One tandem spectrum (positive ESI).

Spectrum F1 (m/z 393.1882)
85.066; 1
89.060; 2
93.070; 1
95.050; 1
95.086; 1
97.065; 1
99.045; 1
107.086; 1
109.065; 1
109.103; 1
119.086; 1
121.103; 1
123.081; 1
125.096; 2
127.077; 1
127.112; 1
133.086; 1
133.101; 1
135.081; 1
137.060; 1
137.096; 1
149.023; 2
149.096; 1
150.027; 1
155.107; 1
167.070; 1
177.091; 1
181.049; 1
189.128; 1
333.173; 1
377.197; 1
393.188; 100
Ion formula probably C19H30NaO7+. This scan alone may not settle the call. Retention 2.7 min.
Fragment ions: 393.188 = precursor; 189.128 = C13H17O+; 181.049 = C9H9O4+; 177.091 = C11H13O2+; 167.070 = C9H11O3+; 155.107 = C9H15O2+; 149.096 = C10H13O+; 149.023 = C8H5O3+; 137.096 = C9H13O+; 137.060 = C8H9O2+; 133.101 = C10H13+; 133.086 = C6H13O3+; 127.112 = C8H15O+; 119.086 = C9H11+; 109.065 = C7H9O+; 107.086 = C8H11+; 99.045 = C5H7O2+; 97.065 = C6H9O+; 95.086 = C7H11+; 95.050 = C6H7O+; 93.070 = C7H9+; 89.060 = C4H9O2+

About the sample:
Listed for the study as a whole: Homo sapiens, environmental samples
Mass spectrometer: Orbitrap (Q-Exactive)
Study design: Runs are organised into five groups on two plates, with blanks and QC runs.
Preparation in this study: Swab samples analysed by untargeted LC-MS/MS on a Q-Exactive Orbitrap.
Material: swab
MassIVE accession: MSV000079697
